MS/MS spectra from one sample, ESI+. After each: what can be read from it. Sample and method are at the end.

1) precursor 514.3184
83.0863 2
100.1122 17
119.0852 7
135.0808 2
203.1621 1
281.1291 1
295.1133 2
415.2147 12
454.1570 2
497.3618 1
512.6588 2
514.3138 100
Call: Fragments with one fitting formula: 119.0852 C9H11+, 100.1122 C6H14N+, 83.0863 C6H11+. tR 0.6 min.

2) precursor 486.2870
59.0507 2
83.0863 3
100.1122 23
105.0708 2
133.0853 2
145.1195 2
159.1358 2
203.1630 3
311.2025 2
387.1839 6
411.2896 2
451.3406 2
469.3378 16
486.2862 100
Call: Fragments with one fitting formula: 105.0708 C8H9+, 100.1122 C6H14N+, 83.0863 C6H11+. tR 0.6 min.

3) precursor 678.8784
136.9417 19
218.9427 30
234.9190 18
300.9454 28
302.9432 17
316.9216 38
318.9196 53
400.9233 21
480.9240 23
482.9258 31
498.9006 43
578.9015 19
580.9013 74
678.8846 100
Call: Reads as inorganic or metal-containing ion. tR 0.4 min.

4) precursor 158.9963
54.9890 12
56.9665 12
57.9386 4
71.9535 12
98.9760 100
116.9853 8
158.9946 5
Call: Reads as inorganic or metal-containing ion. tR 0.1 min.

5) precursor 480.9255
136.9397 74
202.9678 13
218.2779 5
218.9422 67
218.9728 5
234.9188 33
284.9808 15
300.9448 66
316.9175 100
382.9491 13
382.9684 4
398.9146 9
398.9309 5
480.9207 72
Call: Reads as inorganic or metal-containing ion. tR 0.5 min.

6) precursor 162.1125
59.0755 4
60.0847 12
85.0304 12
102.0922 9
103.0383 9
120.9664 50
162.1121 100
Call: The ion is C7H16NO3+. tR 0.4 min.

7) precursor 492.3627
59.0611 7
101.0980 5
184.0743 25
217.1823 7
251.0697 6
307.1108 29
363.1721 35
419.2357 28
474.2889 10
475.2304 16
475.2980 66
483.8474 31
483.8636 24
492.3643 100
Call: Fragments with one fitting formula: 59.0611 C2H7N2+. tR 1.0 min.

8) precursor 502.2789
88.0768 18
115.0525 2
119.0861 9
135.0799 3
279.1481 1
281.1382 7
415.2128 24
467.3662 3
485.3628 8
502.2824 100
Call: Fragments with one fitting formula: 119.0861 C9H11+, 88.0768 C4H10NO+. Ranked ion formulas (unconfirmed): C28H40NO7+ (75% of fragment height). tR 0.6 min.

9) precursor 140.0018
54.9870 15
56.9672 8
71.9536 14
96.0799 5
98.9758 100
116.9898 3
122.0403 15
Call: Reads as inorganic or metal-containing ion. tR 0.1 min.

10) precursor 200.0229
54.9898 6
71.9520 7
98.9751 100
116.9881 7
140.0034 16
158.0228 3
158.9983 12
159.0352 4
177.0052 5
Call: Reads as calcium adduct ion (CaC6H10NO4+). tR 0.2 min.

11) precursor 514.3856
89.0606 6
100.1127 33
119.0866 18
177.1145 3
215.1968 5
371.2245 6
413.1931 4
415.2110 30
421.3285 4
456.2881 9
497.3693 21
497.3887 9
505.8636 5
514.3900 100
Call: Fragments with one fitting formula: 119.0866 C9H11+, 100.1127 C6H14N+, 89.0606 C4H9O2+. tR 1.0 min.

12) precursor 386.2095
83.0504 9 C5H7O+
175.0165 5 C6H8O4P+
227.0455 3
257.0571 10 C11H14O5P+
313.1207 100 C15H22O5P+ (C4H11N lost)
369.1832 97 C19H30O5P+ (NH3 lost)
386.2086 13 C19H33NO5P+ (precursor)
Call: Ion formula probably C19H33NO5P+. tR 0.8 min.

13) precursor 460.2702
107.0859 3
119.0855 65 C9H11+
135.0805 17 C9H11O+
281.1381 11 C15H21O5+
415.2114 79 C24H31O6+ (C2H7N lost)
460.2690 100 C26H38NO6+ (precursor)
Call: Ion formula probably C26H38NO6+. tR 0.6 min.

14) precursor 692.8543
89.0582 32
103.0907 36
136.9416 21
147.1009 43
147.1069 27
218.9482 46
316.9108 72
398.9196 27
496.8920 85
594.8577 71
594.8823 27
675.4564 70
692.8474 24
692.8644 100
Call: Reads as inorganic or metal-containing ion. This scan alone may not settle the call. tR 0.5 min.

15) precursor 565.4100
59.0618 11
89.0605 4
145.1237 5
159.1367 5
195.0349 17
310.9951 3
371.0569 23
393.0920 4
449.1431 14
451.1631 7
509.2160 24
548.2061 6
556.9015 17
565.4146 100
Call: Fragments with one fitting formula: 145.1237 C8H17O2+, 89.0605 C4H9O2+. tR 0.9 min.

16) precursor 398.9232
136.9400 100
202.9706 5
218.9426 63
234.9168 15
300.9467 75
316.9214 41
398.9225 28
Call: Reads as inorganic or metal-containing ion. tR 0.5 min.

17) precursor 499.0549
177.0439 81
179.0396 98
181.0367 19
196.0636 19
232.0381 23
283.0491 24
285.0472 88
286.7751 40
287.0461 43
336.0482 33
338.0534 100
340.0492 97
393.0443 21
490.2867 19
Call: Reads as inorganic or metal-containing ion. This scan alone may not settle the call. tR 0.4 min.

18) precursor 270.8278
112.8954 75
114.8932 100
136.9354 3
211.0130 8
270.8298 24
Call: Reads as inorganic or metal-containing ion. tR 0.4 min.

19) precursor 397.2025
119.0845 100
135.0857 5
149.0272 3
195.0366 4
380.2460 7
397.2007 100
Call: The ion is C24H29O5+. This scan alone may not settle the call. tR 0.6 min.

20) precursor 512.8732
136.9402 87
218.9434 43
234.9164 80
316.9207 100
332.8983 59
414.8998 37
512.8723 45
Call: Reads as inorganic or metal-containing ion. tR 0.5 min.

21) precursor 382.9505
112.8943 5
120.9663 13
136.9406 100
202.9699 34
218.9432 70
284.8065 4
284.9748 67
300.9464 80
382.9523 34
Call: Reads as inorganic or metal-containing ion. tR 0.5 min.

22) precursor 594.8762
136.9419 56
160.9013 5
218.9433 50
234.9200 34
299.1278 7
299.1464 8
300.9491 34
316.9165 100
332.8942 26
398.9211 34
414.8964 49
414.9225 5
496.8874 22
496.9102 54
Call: Reads as inorganic or metal-containing ion. tR 0.5 min.

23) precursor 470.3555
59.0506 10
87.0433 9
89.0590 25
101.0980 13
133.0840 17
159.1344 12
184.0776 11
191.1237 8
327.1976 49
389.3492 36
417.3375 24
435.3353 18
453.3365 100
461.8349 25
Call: Fragments with one fitting formula: 89.0590 C4H9O2+, 87.0433 C4H7O2+. tR 1.0 min.

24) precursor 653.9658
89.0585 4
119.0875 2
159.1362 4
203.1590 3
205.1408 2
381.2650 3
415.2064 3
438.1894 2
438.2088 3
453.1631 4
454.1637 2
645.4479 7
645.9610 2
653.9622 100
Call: No confident match or formula. tR 0.7 min.

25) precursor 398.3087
59.0510 6
87.0832 5
89.0601 9 C4H9O2+
101.0971 5 C6H13O+
103.0781 8
115.1129 8 C7H15O+
119.0847 18 C9H11+
120.0908 9
133.0886 8
159.1364 12
173.1546 6 C10H21O2+
203.1624 5
381.2841 100 C19H41O7+ (NH3 lost)
398.3123 100 C19H44NO7+ (precursor)
Call: C19H44NO7+; most likely C19H40O7 as [M+NH4]+. No structure assigned. tR 0.6 min.
Ranked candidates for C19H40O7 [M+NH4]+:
CCCCOCCOCCOCCOCCOCCOCCOCCC, p=0.11
CCCCCCOCCOCCOCCOCCOCCOCCOC, p=0.09
not listed, p=0.80

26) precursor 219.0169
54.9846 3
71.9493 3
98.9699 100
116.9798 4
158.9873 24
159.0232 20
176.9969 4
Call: Reads as inorganic or metal-containing ion. tR 0.1 min.

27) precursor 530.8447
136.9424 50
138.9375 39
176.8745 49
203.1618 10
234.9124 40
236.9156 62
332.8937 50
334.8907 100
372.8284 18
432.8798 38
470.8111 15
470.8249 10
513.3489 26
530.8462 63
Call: Reads as inorganic or metal-containing ion. tR 0.5 min.

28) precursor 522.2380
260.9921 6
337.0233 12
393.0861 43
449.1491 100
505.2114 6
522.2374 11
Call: Ranked ion formulas (unconfirmed): C23H40NO10S+ (100% of fragment height). tR 0.9 min.

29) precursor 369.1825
83.0503 16 C5H7O+
175.0122 4
257.0569 12 C13H9N2O4+
313.1204 100 C17H17N2O4+ (C4H8 lost)
369.1841 66 C21H25N2O4+ (precursor)
Call: Ion formula probably C21H25N2O4+. tR 0.8 min.

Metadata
Organism: Homo sapiens
Time: baseline
Material: serum
Method: positive mode
Clinical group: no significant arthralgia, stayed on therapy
Treatment: before aromatase inhibitor therapy
Data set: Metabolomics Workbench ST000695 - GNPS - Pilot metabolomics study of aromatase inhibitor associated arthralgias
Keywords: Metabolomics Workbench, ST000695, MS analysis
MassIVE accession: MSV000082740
